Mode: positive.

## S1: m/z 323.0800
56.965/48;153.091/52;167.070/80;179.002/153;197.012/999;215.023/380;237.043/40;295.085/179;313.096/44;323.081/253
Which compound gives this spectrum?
Likely metal adduct ion. RT = 4.2 min

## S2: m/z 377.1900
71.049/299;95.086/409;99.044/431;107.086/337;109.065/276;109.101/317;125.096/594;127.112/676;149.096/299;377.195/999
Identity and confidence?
Formula candidates: C16H29N2O8+ 0.08. By mass alone: 149.096 C10H13O+, 127.112 C8H15O+, 125.096 C8H13O+, 109.101 C8H13+, 109.065 C7H9O+, 107.086 C8H11+, 95.086 C7H11+, 71.049 C4H7O+. RT = 4.2 min

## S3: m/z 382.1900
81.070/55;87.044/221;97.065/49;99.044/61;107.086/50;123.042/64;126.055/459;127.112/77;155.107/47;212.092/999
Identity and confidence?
By mass alone: 127.112 C8H15O+, 126.055 C6H8NO2+, 107.086 C8H11+, 99.044 C5H7O2+, 87.044 C4H7O2+, 81.070 C6H9+. RT = 4.2 min

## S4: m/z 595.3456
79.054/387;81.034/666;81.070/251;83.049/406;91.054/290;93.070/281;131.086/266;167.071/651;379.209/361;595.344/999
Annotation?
Formula candidates: C32H51O10+ 0.40. By mass alone: 131.086 C10H11+, 93.070 C7H9+, 91.054 C7H7+, 83.049 C5H7O+, 81.070 C6H9+, 81.034 C5H5O+, 79.054 C6H7+. RT = 4.2 min

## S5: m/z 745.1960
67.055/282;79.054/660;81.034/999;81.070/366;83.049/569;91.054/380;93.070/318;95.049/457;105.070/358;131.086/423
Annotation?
Formula candidates: C35H37O18+ 0.87. If right, neutral C35H36O18, [M+H]+. Assuming C35H37O18+: fragments: 131.086 C10H11+, 105.070 C8H9+, 95.049 C6H7O+, 93.070 C7H9+, 91.054 C7H7+, 83.049 C5H7O+, 81.070 C6H9+, 81.034 C5H5O+, 79.054 C6H7+, 67.055 C5H7+. RT = 4.2 min

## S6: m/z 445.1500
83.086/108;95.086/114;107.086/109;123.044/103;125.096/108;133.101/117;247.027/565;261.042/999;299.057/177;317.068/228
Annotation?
Formula candidates: C24H21N4O5+ 0.23. By mass alone: 133.101 C10H13+, 107.086 C8H11+, 95.086 C7H11+, 83.086 C6H11+. RT = 4.2 min

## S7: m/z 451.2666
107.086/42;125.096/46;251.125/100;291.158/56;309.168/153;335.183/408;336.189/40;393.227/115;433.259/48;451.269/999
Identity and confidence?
Formula candidates: C23H40NaO7+ 0.30. By mass alone: 125.096 C8H13O+, 107.086 C8H11+. RT = 4.2 min

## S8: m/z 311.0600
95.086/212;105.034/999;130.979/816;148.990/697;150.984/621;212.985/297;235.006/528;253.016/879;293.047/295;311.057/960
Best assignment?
By mass alone: 95.086 C7H11+. RT = 4.3 min

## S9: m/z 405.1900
95.049/52 "C6H7O+";105.070/39 "C8H9+";107.086/90 "C8H11+";109.065/42 "C7H9O+";123.080/37 "C8H11O+";131.086/250 "C10H11+";149.059/54;149.096/257 "C10H13O+";167.071/73 "C9H11O3+";405.188/999 "precursor"
Best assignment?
C20H30NaO7+; most likely C20H30O7 as [M+Na]+. No structure assigned. A better scan would help confirm this. RT = 4.1 min.
Chance of each structure for C20H30O7 [M+Na]+: Botcinin I, CCCCC(=O)C=CC(=O)OC1C(C)OC2(C)C(O)C(C)C(=O)OC2C1C (0.17); something else (0.83)

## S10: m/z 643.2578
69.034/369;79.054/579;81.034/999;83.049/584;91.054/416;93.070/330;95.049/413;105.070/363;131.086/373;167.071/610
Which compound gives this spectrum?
Formula candidates: C30H43O15+ 0.75; C25H43N2O17+ 0.09. If right, neutral C30H42O15, [M+H]+. Assuming C30H43O15+: fragment formulas: 167.071 C9H11O3+, 131.086 C10H11+, 105.070 C8H9+, 95.049 C6H7O+, 93.070 C7H9+, 91.054 C7H7+, 83.049 C5H7O+, 81.034 C5H5O+, 79.054 C6H7+, 69.034 C4H5O+. RT = 4.1 min

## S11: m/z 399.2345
81.070/134 "C6H9+";97.101/169 "C7H13+";125.096/218 "C8H13O+";137.060/232 "C8H9O2+";183.099/108 "C8H16NaO3+";189.112/131 "C9H17O4+";197.012/301;215.023/103;239.125/120 "C11H20NaO4+";399.237/999 "precursor"
What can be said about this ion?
Tentative composition C19H36NaO7+. RT = 4.1 min

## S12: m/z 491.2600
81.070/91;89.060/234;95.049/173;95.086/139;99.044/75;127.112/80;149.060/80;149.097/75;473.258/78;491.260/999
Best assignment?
Formula candidates: C22H39N2O10+ 0.33. By mass alone: 149.097 C10H13O+, 99.044 C5H7O2+, 95.086 C7H11+, 95.049 C6H7O+, 89.060 C4H9O2+, 81.070 C6H9+. RT = 4.1 min

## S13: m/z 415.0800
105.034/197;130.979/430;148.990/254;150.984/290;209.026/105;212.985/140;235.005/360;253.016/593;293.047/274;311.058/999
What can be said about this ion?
Likely iron adduct ion: FeC17H26NO5Cl+. RT = 4.3 min

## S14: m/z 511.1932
81.034/63 "C5H5O+";83.049/36 "C5H7O+";89.060/121 "C4H9O2+";93.070/30 "C7H9+";95.049/29 "C6H7O+";105.070/26 "C8H9+";125.097/25 "C8H13O+";133.086/24 "C6H13O3+";149.060/24 "C9H9O2+";511.194/999 "precursor"
Annotation?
Tentative composition C26H32NaO9+. RT = 4.2 min

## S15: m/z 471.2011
59.050/219 "C3H7O+";95.086/108 "C7H11+";107.049/134 "C7H7O+";125.096/111 "C8H13O+";133.065/148 "C9H9O+";137.060/215 "C8H9O2+";161.060/114 "C10H9O2+";162.067/129 "C10H10O2+•";235.076/104 "C16H11O2+";309.148/999 "C20H21O3+"
Best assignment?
Tentative composition C26H31O8+. RT = 4.2 min

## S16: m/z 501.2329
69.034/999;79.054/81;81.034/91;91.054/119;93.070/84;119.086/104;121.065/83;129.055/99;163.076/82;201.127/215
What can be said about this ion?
Formula candidates: C24H37O11+ 0.85. Assuming C24H37O11+: fragments: 201.127 C14H17O+, 163.076 C10H11O2+, 129.055 C6H9O3+, 121.065 C8H9O+, 119.086 C9H11+, 93.070 C7H9+, 91.054 C7H7+, 81.034 C5H5O+, 79.054 C6H7+, 69.034 C4H5O+. RT = 4.1 min

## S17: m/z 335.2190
107.086/30 "C8H11+";123.080/33 "C8H11O+";125.096/70 "C8H13O+";149.060/37 "C9H9O2+";149.097/27 "C10H13O+";235.094/42 "C11H16NaO4+";277.177/531 "C15H26NaO3+ (C3H6O lost)";278.182/34;317.210/60 "C18H30NaO3+ (H2O lost)";335.220/999 "precursor"
Identity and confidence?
Tentative composition C18H32NaO4+. This ion alone may not settle the call. RT = 4.1 min

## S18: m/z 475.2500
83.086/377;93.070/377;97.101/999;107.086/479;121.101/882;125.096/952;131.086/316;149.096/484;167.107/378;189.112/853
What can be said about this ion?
Formula candidates: C30H35O5+ 0.14; C27H39O5S+ 0.09. By mass alone: 131.086 C10H11+, 125.096 C8H13O+, 121.101 C9H13+, 107.086 C8H11+, 97.101 C7H13+, 93.070 C7H9+, 83.086 C6H11+. RT = 4.1 min

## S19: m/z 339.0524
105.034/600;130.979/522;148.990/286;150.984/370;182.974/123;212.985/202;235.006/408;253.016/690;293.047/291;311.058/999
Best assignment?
Likely iron adduct ion: FeC14H19O6+. RT = 4.3 min

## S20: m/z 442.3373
57.034/70 "C3H5O+";59.050/999 "C3H7O+";115.075/37;117.091/343 "C6H13O2+";149.060/35;153.092/23;175.133/118 "C9H19O3+";233.174/39;425.312/22
Which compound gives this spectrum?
[M+NH4]+ of C21H44O8, probably PPG (7), CC(O)COC(C)COC(C)COC(C)COC(C)COC(C)COC(C)CO. Class: Organooxygen compounds. RT = 4.2 min.
Chance of each structure for C21H44O8 [M+NH4]+: PPG (7), CC(O)COC(C)COC(C)COC(C)COC(C)COC(C)COC(C)CO (0.85); CC(O)COCC(C)OCC(C)OCC(C)OCC(C)OCC(C)OCC(C)O (0.03); something else (0.12)

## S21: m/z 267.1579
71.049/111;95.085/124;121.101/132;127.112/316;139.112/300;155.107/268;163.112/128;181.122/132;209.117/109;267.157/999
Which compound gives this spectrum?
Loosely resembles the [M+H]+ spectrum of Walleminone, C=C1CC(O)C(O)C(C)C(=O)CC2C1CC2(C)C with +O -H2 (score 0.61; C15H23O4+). Formula candidates: C15H23O4+ 0.85. Assuming C15H23O4+: peaks explained: 209.117 C12H17O3+, 181.122 C11H17O2+, 163.112 C11H15O+, 155.107 C9H15O2+, 139.112 C9H15O+, 127.112 C8H15O+, 121.101 C9H13+, 95.085 C7H11+, 71.049 C4H7O+. Neutral losses: C6H10O4 to 121.101. RT = 4.2 min

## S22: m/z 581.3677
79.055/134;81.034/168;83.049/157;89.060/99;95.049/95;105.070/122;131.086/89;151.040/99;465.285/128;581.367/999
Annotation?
Formula candidates: C32H53O9+ 0.80. Assuming C32H53O9+: assigned ions: 465.285 C26H41O7+, 151.040 C8H7O3+, 131.086 C10H11+, 105.070 C8H9+, 95.049 C6H7O+, 83.049 C5H7O+, 81.034 C5H5O+, 79.055 C6H7+. RT = 4.3 min

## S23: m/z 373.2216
55.055/350 "C4H7+";83.086/999 "C6H11+";97.101/542 "C7H13+";111.080/450 "C7H11O+";125.096/625 "C8H13O+";129.091/217 "C7H13O2+";175.097/362 "C8H15O4+";189.112/292 "C9H17O4+";245.138/216 "C12H21O5+";373.225/224 "precursor"
What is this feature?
Tentative composition C19H33O7+. RT = 4.1 min

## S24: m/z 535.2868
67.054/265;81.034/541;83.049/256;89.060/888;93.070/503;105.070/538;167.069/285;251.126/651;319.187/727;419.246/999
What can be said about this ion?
By mass alone: 105.070 C8H9+, 93.070 C7H9+, 89.060 C4H9O2+, 83.049 C5H7O+, 81.034 C5H5O+, 67.054 C5H7+. RT = 4.2 min

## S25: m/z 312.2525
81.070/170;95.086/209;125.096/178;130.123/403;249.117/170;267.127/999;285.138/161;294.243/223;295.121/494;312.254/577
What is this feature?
Ion formula C18H34NO3+; adduct and structure open. This ion alone may not settle the call. Some main peaks are unassigned, so the spectrum may be mixed. RT = 4.1 min

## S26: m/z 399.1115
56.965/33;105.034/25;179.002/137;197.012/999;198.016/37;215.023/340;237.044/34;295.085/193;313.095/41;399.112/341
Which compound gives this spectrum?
Formula candidates: C19H19N4O4S+ 0.33; C18H23O8S+ 0.14. RT = 4.2 min

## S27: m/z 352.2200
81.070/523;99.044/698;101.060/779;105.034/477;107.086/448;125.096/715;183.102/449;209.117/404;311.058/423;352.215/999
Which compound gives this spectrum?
By mass alone: 125.096 C8H13O+, 107.086 C8H11+, 101.060 C5H9O2+, 81.070 C6H9+. RT = 4.2 min

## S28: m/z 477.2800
93.070/175 "C7H9+";95.049/165 "C6H7O+";99.044/292 "C5H7O2+";107.086/298 "C8H11+";109.065/280 "C7H9O+";121.101/354 "C9H13+";125.096/521 "C8H13O+";149.096/294 "C10H13O+";189.112/181 "C9H17O4+";477.284/999 "precursor"
Best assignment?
Tentative composition C22H41N2O9+. RT = 4.1 min.
Chance of each structure for C22H37NO9 [M+NH4]+: theopederin E, C=C1CC(OC)(C(O)C(=O)NC2OCOC3C2OC(CO)C(C)(C)C3OC)OC(C)C1C (0.20); something else (0.80)

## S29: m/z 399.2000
79.054/246 "C6H7+";81.070/416 "C6H9+";83.086/703 "C6H11+";95.086/474 "C7H11+";111.080/310 "C7H11O+";123.080/999 "C8H11O+";141.091/284 "C8H13O2+";175.097/429 "C8H15O4+";213.113/297 "C11H17O4+";399.200/264 "precursor"
Best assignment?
Tentative composition C20H31O8+. RT = 4.1 min

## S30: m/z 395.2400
81.070/245 "C6H9+";107.086/239 "C8H11+";119.086/221 "C9H11+";123.081/211 "C8H11O+";125.096/293 "C8H13O+";127.112/301 "C8H15O+";133.101/201 "C10H13+";155.107/263 "C9H15O2+";225.113/214 "C12H17O4+";395.243/999 "precursor"
Which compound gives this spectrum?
Tentative composition C22H35O6+. RT = 4.2 min.
Chance of each structure for C22H34O6 [M+H]+: CC1(C)OC2(CCC(C)(C3CCC(C4(C)CCC(=O)O4)O3)O2)C2(C)CCC1O2 (0.22); something else (0.78)

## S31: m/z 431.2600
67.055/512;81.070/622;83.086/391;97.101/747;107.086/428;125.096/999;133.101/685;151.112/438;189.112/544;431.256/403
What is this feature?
By mass alone: 151.112 C10H15O+, 133.101 C10H13+, 125.096 C8H13O+, 107.086 C8H11+, 97.101 C7H13+, 83.086 C6H11+, 81.070 C6H9+, 67.055 C5H7+. RT = 4.3 min

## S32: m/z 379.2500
69.034/178 "C4H5O+";95.085/171 "C7H11+";99.044/249 "C5H7O2+";107.086/271 "C8H11+";109.065/177 "C7H9O+";125.096/999 "C8H13O+";127.112/242 "C8H15O+";147.117/190 "C11H15+";173.132/216 "C13H17+";379.247/717 "precursor"
What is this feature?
C22H35O5+; most likely C22H34O5 as [M+H]+. No structure assigned. RT = 4.1 min

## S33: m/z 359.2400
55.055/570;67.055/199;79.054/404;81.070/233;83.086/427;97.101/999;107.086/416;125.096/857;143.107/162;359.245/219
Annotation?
By mass alone: 125.096 C8H13O+, 107.086 C8H11+, 97.101 C7H13+, 83.086 C6H11+, 81.070 C6H9+, 79.054 C6H7+, 67.055 C5H7+, 55.055 C4H7+. RT = 4.2 min

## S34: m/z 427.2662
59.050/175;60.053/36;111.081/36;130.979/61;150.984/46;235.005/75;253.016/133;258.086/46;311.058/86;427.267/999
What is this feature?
By mass alone: 59.050 C3H7O+. RT = 4.2 min

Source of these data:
Instrument: Q Exactive
Method: C18 RP-UHPLC Q Exactive positive
Run type: blank
Dataset: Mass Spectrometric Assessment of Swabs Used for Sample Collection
